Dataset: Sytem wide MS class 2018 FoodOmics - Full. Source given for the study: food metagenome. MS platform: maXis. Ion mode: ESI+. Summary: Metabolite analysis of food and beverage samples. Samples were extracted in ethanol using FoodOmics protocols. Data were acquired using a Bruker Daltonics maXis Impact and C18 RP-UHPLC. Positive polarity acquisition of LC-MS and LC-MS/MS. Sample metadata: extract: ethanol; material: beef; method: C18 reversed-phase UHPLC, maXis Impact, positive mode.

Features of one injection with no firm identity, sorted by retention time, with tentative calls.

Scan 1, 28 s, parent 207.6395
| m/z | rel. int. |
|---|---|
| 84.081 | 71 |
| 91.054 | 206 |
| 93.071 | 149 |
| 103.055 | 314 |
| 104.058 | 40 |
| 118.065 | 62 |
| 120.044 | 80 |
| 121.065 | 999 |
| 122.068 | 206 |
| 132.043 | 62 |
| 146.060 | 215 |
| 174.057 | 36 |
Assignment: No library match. No confident formula.

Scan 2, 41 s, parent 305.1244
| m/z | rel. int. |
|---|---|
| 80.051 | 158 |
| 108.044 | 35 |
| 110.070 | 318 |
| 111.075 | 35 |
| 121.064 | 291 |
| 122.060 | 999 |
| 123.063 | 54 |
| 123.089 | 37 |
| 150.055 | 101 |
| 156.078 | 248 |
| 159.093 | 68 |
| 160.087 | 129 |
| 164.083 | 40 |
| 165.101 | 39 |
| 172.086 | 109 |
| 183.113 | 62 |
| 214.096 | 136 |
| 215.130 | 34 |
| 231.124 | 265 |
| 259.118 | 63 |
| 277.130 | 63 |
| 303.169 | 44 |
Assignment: Likely formula C14H16N4O4 ([M+H]+, ion C14H17N4O4+). Estimated probability 0.81.
Candidates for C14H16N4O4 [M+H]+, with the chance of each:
- O=Cc1cccn1CCC(=O)NC(Cc1cnc[nH]1)C(=O)O (in silico) 0.14
- CC(=O)c1cccn1CC(=O)NC(Cc1cnc[nH]1)C(=O)O (in silico) 0.03
- not listed 0.83
Annotated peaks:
- 121.064 = C8H9O+
- 122.060 = C7H8NO+
- 150.055 = C8H8NO2+
- 159.093 = C10H11N2+
- 160.087 = C9H10N3+
- 172.086 = C10H10N3+
- 214.096 = C9H14N2O4+•
- 231.124 = C12H15N4O+ (loss of C2H2O3)
- 259.118 = C13H15N4O2+ (loss of CH2O2)
- 277.130 = C13H17N4O3+ (loss of CO)

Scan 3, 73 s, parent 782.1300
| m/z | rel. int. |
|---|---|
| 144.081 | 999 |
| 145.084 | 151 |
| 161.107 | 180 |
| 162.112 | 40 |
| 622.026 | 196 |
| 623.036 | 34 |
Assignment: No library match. No confident formula. Fragments with one fitting formula: 161.107 C10H13N2+, 144.081 C10H10N+.

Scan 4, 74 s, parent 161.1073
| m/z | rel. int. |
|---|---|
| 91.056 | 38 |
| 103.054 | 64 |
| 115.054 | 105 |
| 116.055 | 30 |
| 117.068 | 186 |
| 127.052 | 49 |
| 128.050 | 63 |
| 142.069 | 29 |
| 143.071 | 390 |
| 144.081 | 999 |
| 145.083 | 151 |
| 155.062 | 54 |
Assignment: [M+H]+ of C10H12N2, probably Tryptamine, NCCc1c[nH]c2ccccc12. Class: Indoles and derivatives. Estimated probability 0.83.
Candidates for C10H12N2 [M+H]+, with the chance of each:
- Tryptamine, NCCc1c[nH]c2ccccc12 0.83
- not listed 0.17
Annotated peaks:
- 103.054 = C8H7+ (loss of C2H6N2)
- 115.054 = C9H7+ (loss of CH6N2)
- 144.081 = C10H10N+ (loss of NH3)

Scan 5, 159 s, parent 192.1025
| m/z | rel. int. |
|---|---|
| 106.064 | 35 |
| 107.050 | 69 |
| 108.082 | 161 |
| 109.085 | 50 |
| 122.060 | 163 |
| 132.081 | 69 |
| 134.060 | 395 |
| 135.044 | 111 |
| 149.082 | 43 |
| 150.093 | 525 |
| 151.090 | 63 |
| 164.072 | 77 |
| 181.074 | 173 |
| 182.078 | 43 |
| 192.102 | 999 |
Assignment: Composition C11H14NO2+; not identified further. A better scan would help confirm this. Estimated probability 0.98.
Annotated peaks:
- 106.064 = C7H8N+ (loss of C4H6O2)
- 107.050 = C7H7O+ (loss of C4H7NO)
- 108.082 = C7H10N+ (loss of C4H4O2)
- 122.060 = C7H8NO+ (loss of C4H6O)
- 132.081 = C9H10N+ (loss of C2H4O2)
- 134.060 = C8H8NO+ (loss of C3H6O)
- 135.044 = C8H7O2+ (loss of C3H7N)
- 164.072 = C9H10NO2+ (loss of C2H4)
- 192.102 = C11H14NO2+ precursor

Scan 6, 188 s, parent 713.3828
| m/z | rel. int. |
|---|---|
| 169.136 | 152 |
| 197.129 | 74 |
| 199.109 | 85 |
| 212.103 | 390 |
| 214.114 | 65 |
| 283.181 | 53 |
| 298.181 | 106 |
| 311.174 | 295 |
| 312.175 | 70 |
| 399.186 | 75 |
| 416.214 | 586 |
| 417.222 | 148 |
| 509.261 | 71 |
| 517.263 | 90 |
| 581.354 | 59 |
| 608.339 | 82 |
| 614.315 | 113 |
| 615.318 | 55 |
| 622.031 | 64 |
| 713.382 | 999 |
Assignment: Likely formula C31H52N8O11 ([M+H]+, ion C31H53N8O11+). Class: Peptidomimetics. Estimated probability 0.89.
Candidates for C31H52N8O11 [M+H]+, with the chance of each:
- CC(C)C(N)C(=O)N1CCCC1C(=O)NC(C(=O)N1CCCC1C(=O)NC(CC(N)=O)C(=O)NC(C(=O)NC(CO)C(=O)O)C(C)C)C(C)O (in silico) 0.15
- not listed 0.85
Annotated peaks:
- 197.129 = C10H17N2O2+
- 199.109 = C9H15N2O3+
- 212.103 = C9H14N3O3+
- 283.181 = C18H23N2O+
- 298.181 = C19H24NO2+
- 311.174 = C15H19N8+
- 509.261 = C24H37N4O8+
- 614.315 = C26H44N7O10+ (loss of C5H9NO)
- 713.382 = C31H53N8O11+ precursor

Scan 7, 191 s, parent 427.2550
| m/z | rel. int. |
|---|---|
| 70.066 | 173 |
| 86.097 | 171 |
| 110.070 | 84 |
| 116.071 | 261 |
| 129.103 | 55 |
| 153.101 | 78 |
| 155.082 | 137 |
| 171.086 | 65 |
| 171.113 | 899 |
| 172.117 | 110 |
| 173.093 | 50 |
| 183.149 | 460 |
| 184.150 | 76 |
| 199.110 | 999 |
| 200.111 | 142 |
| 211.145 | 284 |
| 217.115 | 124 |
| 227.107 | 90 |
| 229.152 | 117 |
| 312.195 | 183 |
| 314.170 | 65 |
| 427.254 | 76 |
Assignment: Likely formula C20H34N4O6 ([M+H]+, ion C20H35N4O6+). Class: Polypeptides. Estimated probability 1.00.
Candidates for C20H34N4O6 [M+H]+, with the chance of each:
- CCC(C)C(NC(=O)C1CCCN1C(=O)C(N)C(C)O)C(=O)N1CCCC1C(=O)O (in silico) 0.07
- CC(C)CC(NC(=O)C1CCCN1C(=O)C(N)C(C)O)C(=O)N1CCCC1C(=O)O (in silico) 0.06
- not listed 0.87
Annotated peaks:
- 86.097 = C5H12N+
- 116.071 = C5H10NO2+
- 129.103 = C6H13N2O+
- 155.082 = C7H11N2O2+
- 171.113 = C8H15N2O2+
- 173.093 = C7H13N2O3+
- 183.149 = C10H19N2O+
- 211.145 = C11H19N2O2+
- 227.107 = C15H15O2+
- 314.170 = C14H24N3O5+
- 427.254 = C20H35N4O6+ precursor

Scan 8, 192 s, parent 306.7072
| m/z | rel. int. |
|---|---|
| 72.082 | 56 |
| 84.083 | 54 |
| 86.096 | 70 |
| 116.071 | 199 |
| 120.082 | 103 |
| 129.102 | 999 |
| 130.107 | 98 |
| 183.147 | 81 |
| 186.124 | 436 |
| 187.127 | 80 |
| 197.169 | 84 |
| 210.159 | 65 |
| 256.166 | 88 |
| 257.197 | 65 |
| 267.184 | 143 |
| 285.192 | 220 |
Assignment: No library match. No confident formula.

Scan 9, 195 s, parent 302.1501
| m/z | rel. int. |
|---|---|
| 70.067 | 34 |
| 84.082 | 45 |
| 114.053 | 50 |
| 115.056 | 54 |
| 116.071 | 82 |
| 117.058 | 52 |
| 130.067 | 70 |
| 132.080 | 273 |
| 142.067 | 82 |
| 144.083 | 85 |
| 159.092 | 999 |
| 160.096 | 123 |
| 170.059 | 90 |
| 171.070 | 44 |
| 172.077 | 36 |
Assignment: Ion formula probably C16H20N3O3+. The call may need more than this one scan. Estimated probability 0.62.
Candidates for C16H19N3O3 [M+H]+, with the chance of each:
- trp-pro, NC(Cc1c[nH]c2ccccc12)C(=O)N1CCCC1C(=O)O 0.46
- not listed 0.54
Annotated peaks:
- 84.082 = C5H10N+
- 116.071 = C5H10NO2+
- 132.080 = C9H10N+
- 159.092 = C10H11N2+
- 170.059 = C11H8NO+

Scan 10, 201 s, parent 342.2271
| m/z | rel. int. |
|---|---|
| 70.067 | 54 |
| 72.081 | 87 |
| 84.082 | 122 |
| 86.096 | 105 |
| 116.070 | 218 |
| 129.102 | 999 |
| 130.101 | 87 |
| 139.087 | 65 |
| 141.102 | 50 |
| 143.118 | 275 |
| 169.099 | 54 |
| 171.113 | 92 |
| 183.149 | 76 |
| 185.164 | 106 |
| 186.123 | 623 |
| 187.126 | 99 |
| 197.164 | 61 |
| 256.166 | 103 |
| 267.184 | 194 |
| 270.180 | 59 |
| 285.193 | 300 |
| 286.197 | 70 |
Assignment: Ion formula probably C18H32NO5+. The call may need more than this one scan.

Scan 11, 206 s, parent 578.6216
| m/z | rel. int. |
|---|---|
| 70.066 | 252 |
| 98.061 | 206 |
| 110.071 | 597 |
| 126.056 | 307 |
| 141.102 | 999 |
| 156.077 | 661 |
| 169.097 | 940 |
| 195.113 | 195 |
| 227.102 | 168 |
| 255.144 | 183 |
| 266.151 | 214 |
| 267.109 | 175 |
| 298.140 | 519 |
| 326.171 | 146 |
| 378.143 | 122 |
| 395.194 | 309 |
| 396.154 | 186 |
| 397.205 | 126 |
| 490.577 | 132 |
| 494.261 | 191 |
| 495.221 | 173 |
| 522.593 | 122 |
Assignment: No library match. No confident formula. Fragments with one fitting formula: 169.097 C8H13N2O2+, 156.077 C6H10N3O2+, 126.056 C6H8NO2+, 110.071 C5H8N3+, 98.061 C5H8NO+, 70.066 C4H8N+. Often a marker: 110.071 (histidine immonium), 70.066 (proline immonium); isomers are possible.

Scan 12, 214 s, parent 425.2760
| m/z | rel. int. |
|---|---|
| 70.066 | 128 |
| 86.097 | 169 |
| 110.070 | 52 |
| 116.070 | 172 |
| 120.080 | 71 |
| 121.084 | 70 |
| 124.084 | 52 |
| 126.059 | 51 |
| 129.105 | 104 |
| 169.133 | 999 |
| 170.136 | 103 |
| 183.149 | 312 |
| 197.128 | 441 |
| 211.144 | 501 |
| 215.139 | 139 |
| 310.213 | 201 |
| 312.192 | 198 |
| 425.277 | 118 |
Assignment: Likely formula C21H36N4O5 ([M+H]+, ion C21H37N4O5+). Estimated probability 0.98.
Candidates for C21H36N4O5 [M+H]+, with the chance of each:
- CC(C)CC(N)C(=O)N1CCCC1C(=O)NC(C(=O)N1CCCC1C(=O)O)C(C)C (in silico) 0.14
- CCC(C)C(N)C(=O)N1CCCC1C(=O)NC(C(=O)N1CCCC1C(=O)O)C(C)C (in silico) 0.04
- not listed 0.82
Annotated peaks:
- 70.066 = C4H8N+
- 86.097 = C5H12N+
- 116.070 = C5H10NO2+
- 183.149 = C10H19N2O+
- 197.128 = C10H17N2O2+
- 211.144 = C11H19N2O2+
- 215.139 = C10H19N2O3+
- 310.213 = C16H28N3O3+
- 312.192 = C15H26N3O4+
- 425.277 = C21H37N4O5+ precursor

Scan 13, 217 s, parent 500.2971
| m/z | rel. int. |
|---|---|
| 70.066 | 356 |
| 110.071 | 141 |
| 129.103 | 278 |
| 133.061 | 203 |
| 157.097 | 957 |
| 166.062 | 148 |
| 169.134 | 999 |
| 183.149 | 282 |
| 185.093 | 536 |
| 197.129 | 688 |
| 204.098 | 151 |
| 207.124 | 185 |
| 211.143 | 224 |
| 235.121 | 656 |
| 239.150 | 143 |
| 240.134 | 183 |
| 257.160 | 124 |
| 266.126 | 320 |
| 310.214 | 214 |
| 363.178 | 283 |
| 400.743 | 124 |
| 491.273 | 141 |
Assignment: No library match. Candidate ion formulas, none certain: C24H42N3O8+ 0.12. Fragments with one fitting formula: 129.103 C6H13N2O+, 70.066 C4H8N+. Often a marker: 70.066 (proline immonium); isomers are possible.

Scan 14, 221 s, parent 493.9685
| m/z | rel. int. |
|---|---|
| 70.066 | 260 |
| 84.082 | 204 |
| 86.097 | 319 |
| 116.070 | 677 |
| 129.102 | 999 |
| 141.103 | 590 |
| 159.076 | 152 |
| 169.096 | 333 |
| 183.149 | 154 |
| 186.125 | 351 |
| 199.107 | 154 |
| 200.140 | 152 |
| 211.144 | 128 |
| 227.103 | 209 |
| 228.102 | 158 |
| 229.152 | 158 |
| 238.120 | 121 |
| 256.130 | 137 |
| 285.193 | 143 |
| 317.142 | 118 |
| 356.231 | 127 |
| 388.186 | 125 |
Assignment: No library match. No confident formula. Fragments with one fitting formula: 159.076 C6H11N2O3+, 141.103 C7H13N2O+, 116.070 C5H10NO2+, 86.097 C5H12N+, 84.082 C5H10N+, 70.066 C4H8N+. Often a marker: 86.097 (leucine or isoleucine immonium), 84.082 (lysine or pipecolate immonium), 70.066 (proline immonium); isomers are possible.

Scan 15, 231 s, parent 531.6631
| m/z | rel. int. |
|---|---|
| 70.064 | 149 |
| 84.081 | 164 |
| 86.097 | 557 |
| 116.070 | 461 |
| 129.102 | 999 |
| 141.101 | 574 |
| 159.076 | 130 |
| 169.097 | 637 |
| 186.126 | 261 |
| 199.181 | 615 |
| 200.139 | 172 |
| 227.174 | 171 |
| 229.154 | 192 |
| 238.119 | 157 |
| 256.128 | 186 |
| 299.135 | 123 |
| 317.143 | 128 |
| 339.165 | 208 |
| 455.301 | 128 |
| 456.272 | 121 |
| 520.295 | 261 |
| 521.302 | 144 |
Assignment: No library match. No confident formula. Fragments with one fitting formula: 159.076 C6H11N2O3+, 116.070 C5H10NO2+, 86.097 C5H12N+, 84.081 C5H10N+. Often a marker: 86.097 (leucine or isoleucine immonium), 84.081 (lysine or pipecolate immonium); isomers are possible.

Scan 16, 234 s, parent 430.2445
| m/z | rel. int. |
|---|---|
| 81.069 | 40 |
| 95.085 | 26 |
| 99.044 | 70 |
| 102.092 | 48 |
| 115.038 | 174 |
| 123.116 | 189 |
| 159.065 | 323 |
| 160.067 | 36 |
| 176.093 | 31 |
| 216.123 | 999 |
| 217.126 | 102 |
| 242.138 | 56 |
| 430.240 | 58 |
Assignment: [M+H]+ of C21H35NO8, probably COC(=O)CCC(=O)OCCN1C(C)(C)CC(OC(=O)CCC(=O)OC)CC1(C)C. Estimated probability 0.78.
Candidates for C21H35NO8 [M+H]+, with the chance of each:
- COC(=O)CCC(=O)OCCN1C(C)(C)CC(OC(=O)CCC(=O)OC)CC1(C)C 0.78
- not listed 0.22
Annotated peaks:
- 99.044 = C5H7O2+
- 102.092 = C5H12NO+
- 115.038 = C5H7O3+ from *C(=O)CCC(=O)OC
- 159.065 = C7H11O4+ from *CCOC(=O)CCC(=O)OC
- 216.123 = C10H18NO4+
- 242.138 = C12H20NO4+
- 430.240 = C21H36NO8+ precursor

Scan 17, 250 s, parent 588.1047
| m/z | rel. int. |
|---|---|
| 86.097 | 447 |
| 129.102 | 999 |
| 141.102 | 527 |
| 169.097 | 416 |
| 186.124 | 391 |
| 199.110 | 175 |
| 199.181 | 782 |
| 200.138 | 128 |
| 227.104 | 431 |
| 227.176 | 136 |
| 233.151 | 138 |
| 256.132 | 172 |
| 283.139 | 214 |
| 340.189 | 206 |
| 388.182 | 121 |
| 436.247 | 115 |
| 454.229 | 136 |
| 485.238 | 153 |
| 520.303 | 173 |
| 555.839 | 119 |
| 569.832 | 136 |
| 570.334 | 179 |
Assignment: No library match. No confident formula. Fragments with one fitting formula: 86.097 C5H12N+. Often a marker: 86.097 (leucine or isoleucine immonium); isomers are possible.

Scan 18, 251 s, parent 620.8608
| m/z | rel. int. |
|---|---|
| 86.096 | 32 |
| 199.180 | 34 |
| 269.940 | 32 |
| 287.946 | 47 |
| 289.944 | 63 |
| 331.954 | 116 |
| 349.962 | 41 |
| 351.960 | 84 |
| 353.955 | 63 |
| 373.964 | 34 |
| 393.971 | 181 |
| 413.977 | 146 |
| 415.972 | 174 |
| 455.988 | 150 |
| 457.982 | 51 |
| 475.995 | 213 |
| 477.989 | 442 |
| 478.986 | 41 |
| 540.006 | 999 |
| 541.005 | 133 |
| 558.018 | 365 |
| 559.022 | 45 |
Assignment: Reads as inorganic or metal-containing ion. Estimated probability 0.80.

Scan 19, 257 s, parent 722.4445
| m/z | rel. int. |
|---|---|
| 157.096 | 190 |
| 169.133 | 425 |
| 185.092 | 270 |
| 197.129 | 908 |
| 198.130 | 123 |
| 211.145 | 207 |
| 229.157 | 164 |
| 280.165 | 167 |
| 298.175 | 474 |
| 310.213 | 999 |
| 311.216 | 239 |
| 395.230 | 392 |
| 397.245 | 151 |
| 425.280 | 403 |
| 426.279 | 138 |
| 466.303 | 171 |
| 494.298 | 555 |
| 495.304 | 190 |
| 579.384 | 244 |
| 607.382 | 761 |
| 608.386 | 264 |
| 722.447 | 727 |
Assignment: Likely formula C35H59N7O9 ([M+H]+, ion C35H60N7O9+). Estimated probability 0.89.
Annotated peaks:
- 169.133 = C9H17N2O+
- 185.092 = C8H13N2O3+
- 197.129 = C10H17N2O2+
- 211.145 = C11H19N2O2+
- 229.157 = C14H19N3+•
- 280.165 = C14H22N3O3+
- 310.213 = C16H28N3O3+
- 425.280 = C26H37N2O3+
- 494.298 = C24H40N5O6+
- 722.447 = C35H60N7O9+ precursor

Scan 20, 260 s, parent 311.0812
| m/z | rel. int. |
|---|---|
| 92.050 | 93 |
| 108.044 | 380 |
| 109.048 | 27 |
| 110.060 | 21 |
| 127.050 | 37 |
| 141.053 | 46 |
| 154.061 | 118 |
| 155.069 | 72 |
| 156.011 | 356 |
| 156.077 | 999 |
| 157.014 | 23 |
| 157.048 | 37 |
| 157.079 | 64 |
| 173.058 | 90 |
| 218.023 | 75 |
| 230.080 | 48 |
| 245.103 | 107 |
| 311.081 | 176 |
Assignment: [M+H]+ of C12H14N4O4S, probably Sulfadimethoxine, COc1cc(NS(=O)(=O)c2ccc(N)cc2)nc(OC)n1. Class: Benzene and substituted derivatives. Estimated probability 0.79.
Candidates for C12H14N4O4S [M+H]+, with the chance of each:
- Sulfadimethoxine, COc1cc(NS(=O)(=O)c2ccc(N)cc2)nc(OC)n1 0.79
- sulphamoprine, COc1cc(OC)nc(NS(=O)(=O)c2ccc(N)cc2)n1 0.09
- Sulfadoxine, COc1ncnc(NS(=O)(=O)c2ccc(N)cc2)c1OC 0.05
- not listed 0.07
Annotated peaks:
- 92.050 = C6H6N+ from *c1ccc(N)cc1
- 108.044 = C6H6NO+
- 154.061 = C6H8N3O2+ from *Nc1cc(OC)nc(OC)n1
- 156.011 = C6H6NO2S+ from *S(=O)(=O)c1ccc(N)cc1
- 156.077 = C6H10N3O2+ from *Nc1cc(OC)nc(OC)n1
- 218.023 = C6H8N3O4S+ from *S(=O)(=O)Nc1cc(OC)nc(OC)n1
- 245.103 = C12H13N4O2+ (loss of H2O2S)
- 311.081 = C12H15N4O4S+ precursor

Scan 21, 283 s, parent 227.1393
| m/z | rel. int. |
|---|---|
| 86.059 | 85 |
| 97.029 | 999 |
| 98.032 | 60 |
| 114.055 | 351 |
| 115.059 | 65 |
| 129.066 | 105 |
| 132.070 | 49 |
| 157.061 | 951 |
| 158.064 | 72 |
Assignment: Tentatively pentobarbital, CCCC(C)C1(CC)C(=O)NC(=O)NC1=O (C11H18N2O3, [M+H]+). Estimated probability 0.58.
Candidates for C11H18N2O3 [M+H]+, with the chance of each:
- pentobarbital, CCCC(C)C1(CC)C(=O)NC(=O)NC1=O 0.58
- 5-ethyl-5-pentan-3-yl-1,3-diazinane-2,4,6-trione, CCC(CC)C1(CC)C(=O)NC(=O)NC1=O 0.06
- Amobarbital, CCC1(CCC(C)C)C(=O)N=C(O)NC1=O 0.06
- 5-ethyl-1-pentan-2-yl-1,3-diazinane-2,4,6-trione, CCCC(C)N1C(=O)NC(=O)C(CC)C1=O 0.05
- not listed 0.25
Annotated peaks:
- 97.029 = C5H5O2+
- 114.055 = C5H8NO2+
- 129.066 = C5H9N2O2+ (loss of C6H10O)
- 157.061 = C6H9N2O3+ (loss of C5H10)

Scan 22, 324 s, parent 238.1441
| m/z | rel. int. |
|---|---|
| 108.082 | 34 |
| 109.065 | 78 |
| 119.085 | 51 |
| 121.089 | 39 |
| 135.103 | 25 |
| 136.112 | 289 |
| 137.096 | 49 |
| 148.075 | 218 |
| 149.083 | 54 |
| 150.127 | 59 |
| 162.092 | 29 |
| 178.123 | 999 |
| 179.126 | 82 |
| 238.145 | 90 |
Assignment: Likely formula C13H19NO3 ([M+H]+, ion C13H20NO3+). Estimated probability 0.89.
Annotated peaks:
- 109.065 = C7H9O+
- 136.112 = C9H14N+
- 137.096 = C9H13O+
- 148.075 = C9H10NO+ (loss of C4H10O2)
- 178.123 = C11H16NO+ (loss of C2H4O2)
- 238.145 = C13H20NO3+ precursor
